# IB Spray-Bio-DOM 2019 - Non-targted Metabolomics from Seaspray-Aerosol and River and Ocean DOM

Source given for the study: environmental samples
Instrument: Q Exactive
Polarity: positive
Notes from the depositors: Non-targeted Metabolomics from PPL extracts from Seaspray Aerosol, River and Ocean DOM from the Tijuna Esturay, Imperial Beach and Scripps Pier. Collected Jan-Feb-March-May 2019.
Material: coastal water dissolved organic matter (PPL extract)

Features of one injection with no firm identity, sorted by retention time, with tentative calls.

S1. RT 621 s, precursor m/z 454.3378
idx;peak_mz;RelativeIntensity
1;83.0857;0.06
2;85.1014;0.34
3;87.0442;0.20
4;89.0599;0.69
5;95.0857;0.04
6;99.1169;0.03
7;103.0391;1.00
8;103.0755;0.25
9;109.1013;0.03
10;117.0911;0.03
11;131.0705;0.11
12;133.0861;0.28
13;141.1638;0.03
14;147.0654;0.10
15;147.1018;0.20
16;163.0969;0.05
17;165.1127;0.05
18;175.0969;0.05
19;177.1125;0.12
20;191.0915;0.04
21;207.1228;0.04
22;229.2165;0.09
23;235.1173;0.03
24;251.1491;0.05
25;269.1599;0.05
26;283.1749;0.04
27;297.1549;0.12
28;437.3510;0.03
Tentatively CCCCCCCCCCOCCOCCOCCOCCOCCOCC(=O)O or a related isomer (C22H44O8, [M+NH4]+). Class: Carboxylic acids and derivatives. Confidence 0.54.
Chance of each structure for C22H44O8 [M+NH4]+: 54% CCCCCCCCCCOCCOCCOCCOCCOCCOCC(=O)O; 46% not listed
Fragment ions: m/z 83.0857 C6H11+; m/z 85.1014 C6H13+; m/z 87.0442 C4H7O2+; m/z 89.0599 C4H9O2+; m/z 103.0391 C4H7O3+; m/z 103.0755 C5H11O2+; m/z 131.0705 C6H11O3+; m/z 147.0654 C6H11O4+; m/z 147.1018 C7H15O3+; m/z 163.0969 C7H15O4+; m/z 165.1127 C7H17O4+; m/z 175.0969 C8H15O4+; m/z 177.1125 C8H17O4+; m/z 191.0915 C8H15O5+; m/z 229.2165 C14H29O2+; m/z 251.1491 C11H23O6+; m/z 269.1599 C11H25O7+; m/z 297.1549 C12H25O8+

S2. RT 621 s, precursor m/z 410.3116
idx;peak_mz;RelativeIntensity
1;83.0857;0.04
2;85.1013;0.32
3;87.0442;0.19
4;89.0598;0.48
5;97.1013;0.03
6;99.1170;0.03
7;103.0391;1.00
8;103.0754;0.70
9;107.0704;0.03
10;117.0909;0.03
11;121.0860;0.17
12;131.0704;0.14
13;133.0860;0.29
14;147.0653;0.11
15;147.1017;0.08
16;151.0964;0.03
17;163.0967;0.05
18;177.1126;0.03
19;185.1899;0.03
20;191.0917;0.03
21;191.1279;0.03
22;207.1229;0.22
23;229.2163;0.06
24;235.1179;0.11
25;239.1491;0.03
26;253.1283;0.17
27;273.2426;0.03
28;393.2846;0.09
Tentatively 2-[2-[2-[2-(2-decoxyethoxy)ethoxy]ethoxy]ethoxy]acetic acid, CCCCCCCCCCOCCOCCOCCOCCOCC(=O)O or a related isomer (C20H40O7, [M+NH4]+). Class: Carboxylic acids and derivatives. Confidence 0.63.
Chance of each structure for C20H40O7 [M+NH4]+: 63% 2-[2-[2-[2-(2-decoxyethoxy)ethoxy]ethoxy]ethoxy]acetic acid, CCCCCCCCCCOCCOCCOCCOCCOCC(=O)O; 37% not listed
Fragment ions: m/z 83.0857 C6H11+; m/z 85.1013 C6H13+; m/z 87.0442 C4H7O2+; m/z 89.0598 C4H9O2+; m/z 103.0391 C4H7O3+; m/z 103.0754 C5H11O2+; m/z 121.0860 C5H13O3+; m/z 131.0704 C6H11O3+; m/z 147.0653 C6H11O4+; m/z 147.1017 C7H15O3+; m/z 163.0967 C7H15O4+; m/z 207.1229 C9H19O5+; m/z 229.2163 C14H29O2+; m/z 253.1283 C10H21O7+; m/z 393.2846 C20H41O7+ loss of NH3

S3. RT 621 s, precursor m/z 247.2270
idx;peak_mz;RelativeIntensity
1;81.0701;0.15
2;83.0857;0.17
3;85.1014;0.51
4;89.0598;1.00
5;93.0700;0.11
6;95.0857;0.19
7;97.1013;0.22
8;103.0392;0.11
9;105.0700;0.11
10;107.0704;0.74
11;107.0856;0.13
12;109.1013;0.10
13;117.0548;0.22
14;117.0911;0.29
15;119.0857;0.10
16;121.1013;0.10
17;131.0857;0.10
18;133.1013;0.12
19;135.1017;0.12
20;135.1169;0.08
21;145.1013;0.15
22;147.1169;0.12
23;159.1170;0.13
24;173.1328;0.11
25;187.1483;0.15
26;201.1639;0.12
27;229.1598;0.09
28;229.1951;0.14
Ion C14H31O3+, likely [M+H]+ of C14H30O3; structure open. Confidence 0.86.
Fragment ions: m/z 81.0701 C6H9+; m/z 83.0857 C6H11+; m/z 85.1014 C6H13+; m/z 93.0700 C7H9+; m/z 95.0857 C7H11+; m/z 97.1013 C7H13+; m/z 107.0704 C4H11O3+; m/z 107.0856 C8H11+; m/z 109.1013 C8H13+; m/z 117.0911 C6H13O2+; m/z 121.1013 C9H13+; m/z 135.1017 C6H15O3+; m/z 135.1169 C10H15+

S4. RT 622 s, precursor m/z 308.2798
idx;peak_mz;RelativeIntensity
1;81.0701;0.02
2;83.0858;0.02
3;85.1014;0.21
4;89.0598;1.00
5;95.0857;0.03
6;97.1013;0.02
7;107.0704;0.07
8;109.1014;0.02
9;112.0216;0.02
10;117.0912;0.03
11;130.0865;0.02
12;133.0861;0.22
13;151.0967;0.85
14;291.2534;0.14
Tentatively 2-[2-(2-decoxyethoxy)ethoxy]ethanol, CCCCCCCCCCOCCOCCOCCO or a related isomer (C16H34O4, [M+NH4]+). Confidence 0.56.
Chance of each structure for C16H34O4 [M+NH4]+: 56% 2-[2-(2-decoxyethoxy)ethoxy]ethanol, CCCCCCCCCCOCCOCCOCCO; 11% 2-[2-[2-(8-methylnonoxy)ethoxy]ethoxy]ethanol, CC(C)CCCCCCCOCCOCCOCCO; 33% not listed
Fragment ions: m/z 85.1014 C6H13+; m/z 107.0704 C4H11O3+; m/z 151.0967 C6H15O4+; m/z 291.2534 C16H35O4+ loss of NH3

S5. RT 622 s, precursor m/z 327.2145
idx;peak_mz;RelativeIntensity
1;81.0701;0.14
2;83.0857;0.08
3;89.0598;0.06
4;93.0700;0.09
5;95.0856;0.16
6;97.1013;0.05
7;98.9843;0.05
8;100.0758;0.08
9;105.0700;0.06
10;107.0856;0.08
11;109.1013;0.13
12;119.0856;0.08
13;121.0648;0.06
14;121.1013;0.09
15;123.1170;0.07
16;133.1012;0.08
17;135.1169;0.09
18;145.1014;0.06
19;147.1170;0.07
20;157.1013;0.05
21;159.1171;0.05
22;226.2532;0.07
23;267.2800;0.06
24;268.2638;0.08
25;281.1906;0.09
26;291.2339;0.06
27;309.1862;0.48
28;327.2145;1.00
By mass alone: 159.1171 C12H15+, 157.1013 C12H13+, 147.1170 C11H15+, 145.1014 C11H13+, 135.1169 C10H15+, 123.1170 C9H15+, 121.1013 C9H13+, 121.0648 C8H9O+, 119.0856 C9H11+, 109.1013 C8H13+, 107.0856 C8H11+, 105.0700 C8H9+, 100.0758 C5H10NO+, 97.1013 C7H13+, 95.0856 C7H11+, 93.0700 C7H9+, 89.0598 C4H9O2+, 83.0857 C6H11+, 81.0701 C6H9+.

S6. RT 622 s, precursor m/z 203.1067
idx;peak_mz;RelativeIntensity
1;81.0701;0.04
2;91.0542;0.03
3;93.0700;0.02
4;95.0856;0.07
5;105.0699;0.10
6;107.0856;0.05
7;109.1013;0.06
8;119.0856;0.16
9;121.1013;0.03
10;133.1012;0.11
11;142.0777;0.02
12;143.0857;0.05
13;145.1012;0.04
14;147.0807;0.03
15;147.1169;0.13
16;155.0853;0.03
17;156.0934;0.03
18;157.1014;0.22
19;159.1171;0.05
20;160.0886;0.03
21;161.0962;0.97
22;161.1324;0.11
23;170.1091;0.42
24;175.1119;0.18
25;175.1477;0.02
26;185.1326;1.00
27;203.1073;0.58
Composition C13H15O2+; not identified further. Confidence 1.00.
Fragment ions: m/z 81.0701 C6H9+; m/z 95.0856 C7H11+; m/z 105.0699 C8H9+ loss of C5H6O2; m/z 107.0856 C8H11+ loss of C5H4O2; m/z 119.0856 C9H11+ loss of C4H4O2; m/z 143.0857 C11H11+ loss of C2H4O2; m/z 147.1169 C11H15+ loss of C2O2; m/z 157.1014 C12H13+ loss of CH2O2; m/z 159.1171 C12H15+ loss of CO2; m/z 161.0962 C11H13O+ loss of C2H2O; m/z 175.1119 C12H15O+ loss of CO; m/z 203.1073 C13H15O2+ precursor

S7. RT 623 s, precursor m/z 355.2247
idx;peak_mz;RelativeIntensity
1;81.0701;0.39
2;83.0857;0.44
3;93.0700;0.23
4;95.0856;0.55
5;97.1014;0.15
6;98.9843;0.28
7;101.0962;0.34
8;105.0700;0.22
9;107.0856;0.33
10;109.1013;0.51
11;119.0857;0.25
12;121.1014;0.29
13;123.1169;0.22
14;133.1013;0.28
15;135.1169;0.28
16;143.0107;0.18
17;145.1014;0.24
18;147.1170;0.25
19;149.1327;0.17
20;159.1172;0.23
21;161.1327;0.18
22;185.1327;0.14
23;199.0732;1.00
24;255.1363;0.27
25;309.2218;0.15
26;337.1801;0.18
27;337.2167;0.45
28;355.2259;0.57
Ion C16H36O6P+, likely [M+H]+ of C16H35O6P; structure open. A better scan would help confirm this. Confidence 0.84.
Chance of each structure for C16H35O6P [M+H]+: 17% CCCCOCCOP(=O)(OCCCC)OCCOCCCC (in silico); 83% not listed
Fragment ions: m/z 81.0701 C6H9+; m/z 83.0857 C6H11+; m/z 93.0700 C7H9+; m/z 95.0856 C7H11+; m/z 97.1014 C7H13+; m/z 98.9843 H4O4P+; m/z 101.0962 C6H13O+; m/z 105.0700 C8H9+; m/z 107.0856 C8H11+; m/z 109.1013 C8H13+; m/z 119.0857 C9H11+; m/z 121.1014 C9H13+; m/z 123.1169 C9H15+; m/z 135.1169 C10H15+; m/z 143.0107 C2H8O5P+; m/z 145.1014 C11H13+; m/z 147.1170 C11H15+; m/z 149.1327 C11H17+; m/z 159.1172 C12H15+; m/z 161.1327 C12H17+; m/z 185.1327 C14H17+; m/z 199.0732 C6H16O5P+; m/z 255.1363 C10H24O5P+; m/z 355.2259 C16H36O6P+ precursor

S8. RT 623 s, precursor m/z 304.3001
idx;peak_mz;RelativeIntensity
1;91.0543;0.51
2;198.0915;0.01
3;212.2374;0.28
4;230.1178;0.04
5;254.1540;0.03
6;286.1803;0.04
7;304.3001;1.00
Ion C21H38N+, likely [M]+ of C21H38N; structure open. Class: Benzene and substituted derivatives. Confidence 0.81.
Chance of each structure for C21H38N [M]+: 30% Benzododecinium, CCCCCCCCCCCC[N+](C)(C)Cc1ccccc1; 5% benzyl-dodecan-2-yl-dimethylazanium, CCCCCCCCCCC(C)[N+](C)(C)Cc1ccccc1; 65% not listed
Fragment ions: m/z 91.0543 C7H7+; m/z 212.2374 C14H30N+ loss of C7H8; m/z 304.3001 C21H38N+ precursor
